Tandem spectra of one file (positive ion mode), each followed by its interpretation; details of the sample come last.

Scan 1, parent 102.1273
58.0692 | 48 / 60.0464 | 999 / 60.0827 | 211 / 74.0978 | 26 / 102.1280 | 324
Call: Best ion formula, uncertain: C6H16N+. Some main peaks are unassigned, so the spectrum may be mixed. RT = 895 s

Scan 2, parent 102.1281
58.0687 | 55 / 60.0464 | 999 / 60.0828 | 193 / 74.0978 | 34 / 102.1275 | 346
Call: Best ion formula, uncertain: C6H16N+. Some main peaks are unassigned, so the spectrum may be mixed. RT = 846 s

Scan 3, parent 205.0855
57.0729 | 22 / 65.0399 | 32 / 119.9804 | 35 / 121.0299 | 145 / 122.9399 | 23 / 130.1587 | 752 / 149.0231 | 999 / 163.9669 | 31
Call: Tentatively Monobutyl phthalate, CCCCOC(=O)c1ccccc1C(=O)O (C12H14O4, [M+H-H2O]+). RT = 591 s.
Peaks:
149.0231 C8H5O3+ loss of C4H8
Ranked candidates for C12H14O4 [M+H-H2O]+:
Monobutyl phthalate, CCCCOC(=O)c1ccccc1C(=O)O (52%)
other (48%)

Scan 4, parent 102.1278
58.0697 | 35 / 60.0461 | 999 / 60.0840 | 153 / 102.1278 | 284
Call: Best ion formula, uncertain: C6H16N+. Some main peaks are unassigned, so the spectrum may be mixed. RT = 953 s

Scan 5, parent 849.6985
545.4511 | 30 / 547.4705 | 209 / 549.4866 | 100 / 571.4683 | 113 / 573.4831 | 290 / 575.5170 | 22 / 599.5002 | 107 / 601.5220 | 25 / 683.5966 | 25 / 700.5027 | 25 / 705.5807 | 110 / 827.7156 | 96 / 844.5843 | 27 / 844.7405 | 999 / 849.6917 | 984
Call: Best ion formula, uncertain: C53H94NaO6+. RT = 597 s

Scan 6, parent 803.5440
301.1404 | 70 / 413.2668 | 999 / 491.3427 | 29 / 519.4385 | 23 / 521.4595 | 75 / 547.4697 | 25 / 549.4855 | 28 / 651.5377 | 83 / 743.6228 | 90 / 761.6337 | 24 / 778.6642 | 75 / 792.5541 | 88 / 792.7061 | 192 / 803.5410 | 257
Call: Best ion formula, uncertain: C48H76NaO8+. RT = 592 s.
Peaks:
803.5410 C48H76NaO8+ precursor
651.5377 C43H71O4+
521.4595 C33H61O4+
301.1404 C16H22NaO4+

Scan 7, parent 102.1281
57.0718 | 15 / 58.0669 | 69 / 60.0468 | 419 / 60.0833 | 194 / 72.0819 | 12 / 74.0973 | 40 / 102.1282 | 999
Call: Best ion formula, uncertain: C6H16N+. RT = 594 s

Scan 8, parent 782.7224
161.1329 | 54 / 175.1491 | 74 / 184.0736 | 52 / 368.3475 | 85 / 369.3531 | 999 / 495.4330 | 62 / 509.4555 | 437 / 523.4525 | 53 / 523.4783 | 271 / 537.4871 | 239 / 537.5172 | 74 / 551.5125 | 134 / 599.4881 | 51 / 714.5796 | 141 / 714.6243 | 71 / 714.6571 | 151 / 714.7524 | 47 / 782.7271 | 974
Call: Best ion formula, uncertain: C48H96NO6+. RT = 604 s.
Peaks:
782.7271 C48H96NO6+ precursor
714.6571 C43H88NO6+ loss of C5H8
537.4871 C34H65O4+
509.4555 C32H61O4+
369.3531 C27H45+
175.1491 C13H19+
161.1329 C12H17+

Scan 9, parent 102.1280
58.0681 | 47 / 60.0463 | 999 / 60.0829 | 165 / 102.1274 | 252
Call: Best ion formula, uncertain: C6H16N+. Some main peaks are unassigned, so the spectrum may be mixed. RT = 804 s

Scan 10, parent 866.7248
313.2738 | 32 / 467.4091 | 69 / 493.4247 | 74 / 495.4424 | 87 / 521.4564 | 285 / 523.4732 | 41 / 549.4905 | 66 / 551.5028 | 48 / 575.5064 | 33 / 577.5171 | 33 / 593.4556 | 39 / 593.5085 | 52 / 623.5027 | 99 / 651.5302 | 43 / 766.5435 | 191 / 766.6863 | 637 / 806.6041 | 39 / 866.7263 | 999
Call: Best ion formula, uncertain: C55H96NO6+. RT = 587 s.
Peaks:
866.7263 C55H96NO6+ precursor
766.6863 C54H88NO+
651.5302 C43H71O4+
623.5027 C41H67O4+
593.4556 C39H61O4+
577.5171 C37H69O4+
551.5028 C35H67O4+
523.4732 C33H63O4+
521.4564 C33H61O4+
495.4424 C31H59O4+
493.4247 C31H57O4+
467.4091 C29H55O4+
313.2738 C19H37O3+

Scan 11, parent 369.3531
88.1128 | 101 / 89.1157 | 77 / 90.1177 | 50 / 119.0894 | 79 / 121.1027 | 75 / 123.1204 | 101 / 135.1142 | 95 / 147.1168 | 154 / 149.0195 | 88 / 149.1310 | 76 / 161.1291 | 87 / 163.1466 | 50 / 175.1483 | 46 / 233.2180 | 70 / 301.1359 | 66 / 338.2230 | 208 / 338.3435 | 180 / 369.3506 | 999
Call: Best ion formula, uncertain: C27H45+. The call may need more than this one scan. RT = 645 s

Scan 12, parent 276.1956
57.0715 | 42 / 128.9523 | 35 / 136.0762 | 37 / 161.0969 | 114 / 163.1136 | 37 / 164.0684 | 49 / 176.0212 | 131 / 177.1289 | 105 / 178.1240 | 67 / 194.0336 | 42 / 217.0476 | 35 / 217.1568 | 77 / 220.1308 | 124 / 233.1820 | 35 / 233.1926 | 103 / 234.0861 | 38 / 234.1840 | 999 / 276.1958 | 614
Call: Mass differences fit C2H2O to 234.1840. Formula candidates: C17H26NO2+ (score 0.16, explains 28%). RT = 640 s

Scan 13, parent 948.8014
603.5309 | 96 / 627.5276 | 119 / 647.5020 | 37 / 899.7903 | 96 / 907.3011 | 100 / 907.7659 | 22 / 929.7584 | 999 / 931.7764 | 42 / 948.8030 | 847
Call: The ion is C61H106NO6+. Some main peaks are unassigned, so the spectrum may be mixed. RT = 621 s

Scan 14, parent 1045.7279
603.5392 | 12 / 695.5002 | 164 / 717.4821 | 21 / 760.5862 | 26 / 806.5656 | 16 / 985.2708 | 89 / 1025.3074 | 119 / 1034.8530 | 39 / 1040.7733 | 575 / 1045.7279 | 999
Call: Best ion formula, uncertain: C69H98NaO6+. RT = 580 s

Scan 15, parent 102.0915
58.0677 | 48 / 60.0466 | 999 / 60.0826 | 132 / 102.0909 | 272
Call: Best ion formula, uncertain: C5H12NO+. Some main peaks are unassigned, so the spectrum may be mixed. RT = 875 s

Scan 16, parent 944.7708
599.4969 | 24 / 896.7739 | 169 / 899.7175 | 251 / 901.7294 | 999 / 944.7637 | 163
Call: Best ion formula, uncertain: C61H102NO6+. RT = 605 s.
Peaks:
944.7637 C61H102NO6+ precursor
901.7294 C59H97O6+ loss of C2H5N
899.7175 C59H95O6+ loss of C2H7N

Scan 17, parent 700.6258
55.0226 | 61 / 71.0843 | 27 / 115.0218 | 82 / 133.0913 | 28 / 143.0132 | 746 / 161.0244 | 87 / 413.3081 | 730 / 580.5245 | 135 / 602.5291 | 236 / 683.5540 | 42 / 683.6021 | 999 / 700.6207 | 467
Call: Tentatively octadecyl 3-(3-octadecoxy-3-oxopropyl)sulfanylpropanoate, CCCCCCCCCCCCCCCCCCOC(=O)CCSCCC(=O)OCCCCCCCCCCCCCCCCCC or a related isomer (C42H82O4S, [M+NH4]+). RT = 596 s

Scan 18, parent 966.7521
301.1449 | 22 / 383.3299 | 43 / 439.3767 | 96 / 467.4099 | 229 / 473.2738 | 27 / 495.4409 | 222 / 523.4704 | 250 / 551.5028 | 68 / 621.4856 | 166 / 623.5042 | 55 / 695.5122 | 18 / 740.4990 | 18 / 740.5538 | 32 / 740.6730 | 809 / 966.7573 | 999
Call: Best ion formula, uncertain: C63H100NO6+. RT = 585 s.
Peaks:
966.7573 C63H100NO6+ precursor
623.5042 C41H67O4+
621.4856 C41H65O4+
551.5028 C35H67O4+
495.4409 C31H59O4+
467.4099 C29H55O4+
439.3767 C27H51O4+
383.3299 C27H43O+

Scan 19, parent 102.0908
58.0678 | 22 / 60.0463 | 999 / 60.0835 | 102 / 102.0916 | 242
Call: Best ion formula, uncertain: C5H12NO+. Some main peaks are unassigned, so the spectrum may be mixed. RT = 779 s

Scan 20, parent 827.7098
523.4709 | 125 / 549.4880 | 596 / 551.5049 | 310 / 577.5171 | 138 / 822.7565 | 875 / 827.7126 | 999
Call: Best ion formula, uncertain: C51H96NaO6+. RT = 619 s.
Peaks:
827.7126 C51H96NaO6+ precursor
551.5049 C35H67O4+

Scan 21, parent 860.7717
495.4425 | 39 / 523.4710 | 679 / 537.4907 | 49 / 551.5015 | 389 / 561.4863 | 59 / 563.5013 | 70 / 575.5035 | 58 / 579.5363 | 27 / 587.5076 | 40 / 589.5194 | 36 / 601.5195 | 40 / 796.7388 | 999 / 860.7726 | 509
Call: Best ion formula, uncertain: C54H102NO6+. Likely class: Glycerolipids. RT = 617 s.
Peaks:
860.7726 C54H102NO6+ precursor
796.7388 C49H98NO6+ loss of C5H4
575.5035 C37H67O4+
563.5013 C36H67O4+
561.4863 C36H65O4+
551.5015 C35H67O4+
537.4907 C34H65O4+
523.4710 C33H63O4+

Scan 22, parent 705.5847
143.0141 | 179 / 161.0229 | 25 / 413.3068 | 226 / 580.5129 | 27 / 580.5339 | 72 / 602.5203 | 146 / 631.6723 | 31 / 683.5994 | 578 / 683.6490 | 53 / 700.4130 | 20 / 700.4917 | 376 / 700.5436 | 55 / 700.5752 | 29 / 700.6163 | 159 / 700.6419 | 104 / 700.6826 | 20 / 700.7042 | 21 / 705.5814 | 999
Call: The ion is C42H82NaO4S+. Another ion of the same compound would help confirm this. RT = 596 s

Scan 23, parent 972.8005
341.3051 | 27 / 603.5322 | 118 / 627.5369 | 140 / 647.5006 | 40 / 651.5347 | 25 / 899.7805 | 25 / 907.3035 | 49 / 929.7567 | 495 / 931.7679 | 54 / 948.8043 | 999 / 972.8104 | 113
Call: Best ion formula, uncertain: C63H106NO6+. RT = 621 s

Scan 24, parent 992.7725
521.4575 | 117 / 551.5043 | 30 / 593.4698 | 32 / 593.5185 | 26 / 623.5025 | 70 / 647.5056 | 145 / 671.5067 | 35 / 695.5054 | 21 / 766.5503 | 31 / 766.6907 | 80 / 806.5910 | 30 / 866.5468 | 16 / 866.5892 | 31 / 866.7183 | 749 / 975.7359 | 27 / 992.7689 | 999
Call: Best ion formula, uncertain: C65H102NO6+. RT = 588 s.
Peaks:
992.7689 C65H102NO6+ precursor
623.5025 C41H67O4+
593.4698 C43H61O+
551.5043 C35H67O4+

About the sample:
Sample: run type: pooled QC
Dataset: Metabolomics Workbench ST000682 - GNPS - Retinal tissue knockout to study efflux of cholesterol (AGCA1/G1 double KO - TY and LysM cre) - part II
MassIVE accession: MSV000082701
